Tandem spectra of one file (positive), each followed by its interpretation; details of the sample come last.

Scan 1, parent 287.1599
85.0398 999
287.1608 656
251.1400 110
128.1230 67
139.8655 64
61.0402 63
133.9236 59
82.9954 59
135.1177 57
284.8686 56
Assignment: Tentative composition C13H23N2O5+. A better scan would help confirm this. It comes off at 2.6 min.
Peak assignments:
m/z 85.0398 C3H5N2O+
m/z 135.1177 C10H15+
m/z 287.1608 C13H23N2O5+ (precursor)

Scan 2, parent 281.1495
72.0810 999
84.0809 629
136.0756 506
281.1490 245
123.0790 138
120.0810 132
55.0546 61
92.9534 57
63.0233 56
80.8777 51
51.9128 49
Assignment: [M+H]+ of C14H20N2O4; probably Val-Tyr, CC(C)C(N)C(=O)NC(Cc1ccc(O)cc1)C(=O)O or a near isomer. Likely class: Carboxylic acids and derivatives. It comes off at 0.6 min.
Candidates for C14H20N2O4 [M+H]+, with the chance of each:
0.13 Val-Tyr, CC(C)C(N)C(=O)NC(Cc1ccc(O)cc1)C(=O)O
0.87 something else
Peak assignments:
m/z 55.0546 C4H7+
m/z 63.0233 C5H3+
m/z 72.0810 C4H10N+
m/z 84.0809 C5H10N+
m/z 120.0810 C8H10N+
m/z 136.0756 C8H10NO+
m/z 281.1490 C14H21N2O4+ (precursor)

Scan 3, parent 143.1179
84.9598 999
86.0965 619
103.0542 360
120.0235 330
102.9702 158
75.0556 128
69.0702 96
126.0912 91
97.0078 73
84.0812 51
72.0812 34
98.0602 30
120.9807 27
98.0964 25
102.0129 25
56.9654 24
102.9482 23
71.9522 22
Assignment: C7H15N2O+; most likely C7H14N2O as [M+H]+. No structure assigned. Much of the strong signal is not assigned to this ion. It comes off at 0.6 min.

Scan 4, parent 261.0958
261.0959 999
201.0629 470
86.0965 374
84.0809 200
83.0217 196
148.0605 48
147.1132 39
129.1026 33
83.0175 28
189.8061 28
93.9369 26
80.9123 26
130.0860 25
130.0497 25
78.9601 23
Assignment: By mass alone: 130.0860 C6H12NO2+, 130.0497 C5H8NO3+, 129.1026 C6H13N2O+, 86.0965 C5H12N+, 84.0809 C5H10N+. Candidate ion formulas, none certain: C10H14N4NaO3+ (score 0.11, explains 74%). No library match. It comes off at 0.5 min.

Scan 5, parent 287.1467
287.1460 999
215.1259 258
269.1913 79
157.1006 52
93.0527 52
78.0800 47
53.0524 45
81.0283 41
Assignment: Tentative composition C12H24NaO6+. It comes off at 2.9 min.
Peak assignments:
m/z 157.1006 C12H13+
m/z 215.1259 C9H20NaO4+
m/z 287.1460 C12H24NaO6+ (precursor)

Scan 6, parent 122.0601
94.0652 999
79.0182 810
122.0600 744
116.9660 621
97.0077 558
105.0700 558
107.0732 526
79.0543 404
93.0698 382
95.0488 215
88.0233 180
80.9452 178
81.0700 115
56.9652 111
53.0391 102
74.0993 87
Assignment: Composition C7H8NO+; not identified further. It comes off at 2.5 min.

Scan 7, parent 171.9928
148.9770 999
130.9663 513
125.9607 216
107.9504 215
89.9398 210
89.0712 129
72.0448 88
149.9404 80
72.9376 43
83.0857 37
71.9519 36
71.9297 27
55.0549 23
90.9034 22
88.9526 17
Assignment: Reads as inorganic or metal-containing ion. It comes off at 3.0 min.

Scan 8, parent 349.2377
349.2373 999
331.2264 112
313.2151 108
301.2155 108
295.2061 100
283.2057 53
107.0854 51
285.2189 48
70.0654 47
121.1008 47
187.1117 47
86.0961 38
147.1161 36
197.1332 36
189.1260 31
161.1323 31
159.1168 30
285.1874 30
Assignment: Mass differences fit H2O to 331.2264, 3 H2O to 295.2061. By mass alone: 161.1323 C12H17+, 159.1168 C12H15+, 121.1008 C9H13+, 107.0854 C8H11+, 86.0961 C5H12N+, 70.0654 C4H8N+. Formula: undetermined. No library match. It comes off at 2.2 min.

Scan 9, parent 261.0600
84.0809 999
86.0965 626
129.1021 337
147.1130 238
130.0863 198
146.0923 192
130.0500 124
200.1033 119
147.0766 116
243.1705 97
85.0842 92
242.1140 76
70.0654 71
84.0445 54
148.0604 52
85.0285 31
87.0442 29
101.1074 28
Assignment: By mass alone: 130.0500 C5H8NO3+, 84.0445 C4H6NO+, 70.0654 C4H8N+. Formula: undetermined. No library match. It comes off at 0.3 min.

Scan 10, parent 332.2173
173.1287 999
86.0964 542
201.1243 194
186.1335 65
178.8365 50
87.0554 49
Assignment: Tentatively Ser-Ile-Leu, CCC(C)C(NC(=O)C(N)CO)C(=O)NC(CC(C)C)C(=O)O or a related isomer (C15H29N3O5, [M+H]+). Likely class: Carboxylic acids and derivatives. It comes off at 2.8 min.
Candidates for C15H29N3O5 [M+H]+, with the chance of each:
0.16 Ser-Ile-Ile, CCC(C)C(NC(=O)C(NC(=O)C(N)CO)C(C)CC)C(=O)O
0.10 Ser-Ile-Leu, CCC(C)C(NC(=O)C(N)CO)C(=O)NC(CC(C)C)C(=O)O
0.04 Ser-Leu-Leu, CC(C)CC(NC(=O)C(CC(C)C)NC(=O)C(N)CO)C(=O)O
0.04 Ser-Leu-Ile, CCC(C)C(NC(=O)C(CC(C)C)NC(=O)C(N)CO)C(=O)O
0.66 something else
Peak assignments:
m/z 86.0964 C5H12N+
m/z 87.0554 C3H7N2O+
m/z 173.1287 C8H17N2O2+

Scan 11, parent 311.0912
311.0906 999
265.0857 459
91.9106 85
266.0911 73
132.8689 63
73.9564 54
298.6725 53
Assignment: Tentative composition C18H15O5+. It comes off at 2.8 min.
Peak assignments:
m/z 265.0857 C17H13O3+
m/z 311.0906 C18H15O5+ (precursor)

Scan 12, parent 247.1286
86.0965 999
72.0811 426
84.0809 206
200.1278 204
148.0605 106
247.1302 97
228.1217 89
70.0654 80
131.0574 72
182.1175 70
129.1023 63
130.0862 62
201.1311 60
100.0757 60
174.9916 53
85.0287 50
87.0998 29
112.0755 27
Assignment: Tentatively aspartylleucine, CC(C)CC(NC(=O)C(N)CC(=O)O)C(=O)O or a related isomer (C10H18N2O5, [M+H]+). Likely class: Carboxylic acids and derivatives. It comes off at 0.4 min.
Peak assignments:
m/z 70.0654 C4H8N+
m/z 72.0811 C4H10N+
m/z 84.0809 C5H10N+
m/z 85.0287 C4H5O2+
m/z 86.0965 C5H12N+
m/z 100.0757 C5H10NO+
m/z 129.1023 C6H13N2O+
m/z 130.0862 C6H12NO2+
m/z 148.0605 C5H10NO4+
m/z 247.1302 C10H19N2O5+ (precursor)

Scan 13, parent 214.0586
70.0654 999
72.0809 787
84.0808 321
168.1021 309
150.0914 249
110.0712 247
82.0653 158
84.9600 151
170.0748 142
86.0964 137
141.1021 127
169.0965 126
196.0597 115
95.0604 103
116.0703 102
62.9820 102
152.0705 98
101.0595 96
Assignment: Tentative composition C6H13KN3O3+. A better scan would help confirm this. It comes off at 0.3 min.
Candidates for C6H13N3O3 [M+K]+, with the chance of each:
0.14 Citrulline, NC(=O)NCCCC(N)C(=O)O
0.86 something else
Peak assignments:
m/z 70.0654 C4H8N+
m/z 72.0809 C4H10N+
m/z 82.0653 C5H8N+
m/z 84.0808 C5H10N+
m/z 86.0964 C5H12N+
m/z 95.0604 C5H7N2+
m/z 101.0595 C5H9O2+
m/z 110.0712 C5H8N3+
m/z 116.0703 C5H10NO2+

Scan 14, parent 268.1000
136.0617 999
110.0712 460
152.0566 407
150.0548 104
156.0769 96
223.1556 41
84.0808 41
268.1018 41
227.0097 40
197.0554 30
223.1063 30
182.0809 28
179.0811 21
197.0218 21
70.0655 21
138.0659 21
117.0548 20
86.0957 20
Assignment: By mass alone: 156.0769 C6H10N3O2+, 110.0712 C5H8N3+. Formula: undetermined. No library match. It comes off at 0.4 min.

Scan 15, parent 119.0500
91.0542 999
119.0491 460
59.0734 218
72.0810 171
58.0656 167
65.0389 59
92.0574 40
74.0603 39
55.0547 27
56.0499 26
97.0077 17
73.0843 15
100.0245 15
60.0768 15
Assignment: Mass differences fit CO to 91.0542. By mass alone: 91.0542 C7H7+, 72.0810 C4H10N+, 65.0389 C5H5+, 58.0656 C3H8N+. Formula: undetermined. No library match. It comes off at 0.4 min.

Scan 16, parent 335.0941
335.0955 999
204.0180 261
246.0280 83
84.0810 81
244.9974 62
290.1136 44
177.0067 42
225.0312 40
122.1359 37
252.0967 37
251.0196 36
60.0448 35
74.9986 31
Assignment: By mass alone: 84.0810 C5H10N+, 60.0448 C2H6NO+. Formula: undetermined. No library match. It comes off at 0.3 min.

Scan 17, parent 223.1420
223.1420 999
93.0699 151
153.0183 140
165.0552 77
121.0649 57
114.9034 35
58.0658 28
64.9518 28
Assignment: Composition C10H20N2NaO2+; not identified further. This ion alone may not settle the call. It comes off at 2.8 min.

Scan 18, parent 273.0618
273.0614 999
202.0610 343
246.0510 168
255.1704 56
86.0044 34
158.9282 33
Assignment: Tentative composition C12H9N4O4+. It comes off at 2.4 min.
Candidates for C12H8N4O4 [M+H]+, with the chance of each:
0.18 5-methyl-[1,3]benzodioxolo[5,6-g]pteridine-7,9-dione, Cn1c2nc(=O)[nH]c(=O)c-2nc2cc3c(cc21)OCO3
0.05 7-methyl-2,4-dioxo-1H-benzo[g]pteridine-8-carboxylic acid, Cc1cc2nc3c(=O)[nH]c(=O)[nH]c3nc2cc1C(=O)O
0.04 8-methyl-2,4-dioxo-1H-benzo[g]pteridine-7-carboxylic acid, Cc1cc2nc3[nH]c(=O)[nH]c(=O)c3nc2cc1C(=O)O
0.73 something else
Peak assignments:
m/z 202.0610 C10H8N3O2+
m/z 246.0510 C11H8N3O4+
m/z 273.0614 C12H9N4O4+ (precursor)

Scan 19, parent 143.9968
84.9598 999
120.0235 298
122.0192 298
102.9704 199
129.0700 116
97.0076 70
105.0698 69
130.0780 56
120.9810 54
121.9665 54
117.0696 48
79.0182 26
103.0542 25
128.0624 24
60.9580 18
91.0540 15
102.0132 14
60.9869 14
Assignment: Formula: undetermined. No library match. It comes off at 3.0 min.

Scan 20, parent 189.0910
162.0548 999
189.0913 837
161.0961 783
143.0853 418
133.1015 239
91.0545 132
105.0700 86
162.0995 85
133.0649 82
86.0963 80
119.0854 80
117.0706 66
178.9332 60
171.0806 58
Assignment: Composition C12H13O2+; not identified further. It comes off at 2.7 min.
Peak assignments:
m/z 91.0545 C7H7+
m/z 105.0700 C8H9+
m/z 117.0706 C9H9+
m/z 119.0854 C9H11+
m/z 133.0649 C9H9O+
m/z 133.1015 C10H13+
m/z 143.0853 C11H11+
m/z 161.0961 C11H13O+
m/z 171.0806 C12H11O+
m/z 189.0913 C12H13O2+ (precursor)

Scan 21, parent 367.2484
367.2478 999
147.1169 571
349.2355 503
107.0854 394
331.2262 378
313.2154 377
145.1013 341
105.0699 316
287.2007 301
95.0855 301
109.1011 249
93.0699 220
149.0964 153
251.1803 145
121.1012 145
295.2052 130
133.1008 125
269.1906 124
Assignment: Mass differences fit 2 H2O to 331.2262. By mass alone: 149.0964 C10H13O+, 147.1169 C11H15+, 145.1013 C11H13+, 133.1008 C10H13+, 121.1012 C9H13+, 109.1011 C8H13+, 107.0854 C8H11+, 105.0699 C8H9+, 95.0855 C7H11+, 93.0699 C7H9+. Formula: undetermined. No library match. It comes off at 2.7 min.

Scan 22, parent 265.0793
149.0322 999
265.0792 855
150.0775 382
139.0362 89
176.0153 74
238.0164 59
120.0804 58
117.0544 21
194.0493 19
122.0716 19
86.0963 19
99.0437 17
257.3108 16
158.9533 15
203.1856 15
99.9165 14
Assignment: [M+Na]+ of C10H14N2O5, probably Thymidine, Cc1cn(C2CC(O)C(CO)O2)c(=O)[nH]c1=O. It comes off at 0.5 min.
Candidates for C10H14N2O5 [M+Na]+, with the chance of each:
0.80 Thymidine, Cc1cn(C2CC(O)C(CO)O2)c(=O)[nH]c1=O
0.20 something else
Peak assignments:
m/z 120.0804 C8H10N+
m/z 139.0362 C5H8NaO3+
m/z 149.0322 C5H6N2NaO2+
m/z 265.0792 C10H14N2NaO5+ (precursor)

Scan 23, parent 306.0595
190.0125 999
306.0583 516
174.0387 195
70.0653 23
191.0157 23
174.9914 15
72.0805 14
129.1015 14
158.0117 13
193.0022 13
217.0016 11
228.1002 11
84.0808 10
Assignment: Tentative composition C10H13KN5O4+. This ion alone may not settle the call. It comes off at 0.4 min.
Peak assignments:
m/z 190.0125 C5H5KN5O+
m/z 306.0583 C10H13KN5O4+ (precursor)

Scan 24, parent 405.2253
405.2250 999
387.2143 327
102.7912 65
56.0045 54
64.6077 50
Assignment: Tentative composition C21H34NaO6+. A better scan would help confirm this. It comes off at 2.2 min.
Candidates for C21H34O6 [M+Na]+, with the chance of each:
0.26 Stemphyloxin I, CCC(CO)C1C(C)(O)C(=O)C2CC(C)(O)CC(C)C2C1(C)C(=O)C=CO
0.04 Bicycloalternarene B, CC(=CCCC(C)(O)C1CC2=C(CCC(O)C2=O)O1)CCC(O)C(C)(C)O
0.03 Bicycloalternarene A, CC(C)=CCCC(C)(O)C(O)CCC(C)(O)C1CC2=C(CCC(O)C2=O)O1
0.67 something else
Peak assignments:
m/z 387.2143 C21H32NaO5+
m/z 405.2250 C21H34NaO6+ (precursor)

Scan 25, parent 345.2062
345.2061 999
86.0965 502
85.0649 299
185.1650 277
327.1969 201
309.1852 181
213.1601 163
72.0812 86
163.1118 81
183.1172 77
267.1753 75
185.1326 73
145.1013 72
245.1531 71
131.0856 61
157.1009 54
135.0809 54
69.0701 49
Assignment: Mass differences fit 2 H2O to 309.1852. By mass alone: 163.1118 C11H15O+, 157.1009 C12H13+, 145.1013 C11H13+, 135.0809 C9H11O+, 131.0856 C10H11+, 86.0965 C5H12N+, 85.0649 C5H9O+, 72.0812 C4H10N+, 69.0701 C5H9+. Formula: undetermined. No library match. It comes off at 2.9 min.

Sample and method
Organism or sample type: Rattus norvegicus
Acquired on: Q Exactive
Study design: Rat cecum samples from two sites (MI and NY) were profiled by untargeted metabolomics as part of a study mapping gene-microbiome interactions and their effect on the microbiome and metabolome. Samples are run in plates together with blanks, washes and standard mixes.
Preparation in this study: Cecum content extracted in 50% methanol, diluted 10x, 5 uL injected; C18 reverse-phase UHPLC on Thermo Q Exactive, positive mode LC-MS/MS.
This injection: extract: 50% MeOH; material: cecum; setting: site NY; method: C18 reverse phase, positive mode, Q Exactive
Data set: CMI - SEED - Cecum Metabolomics
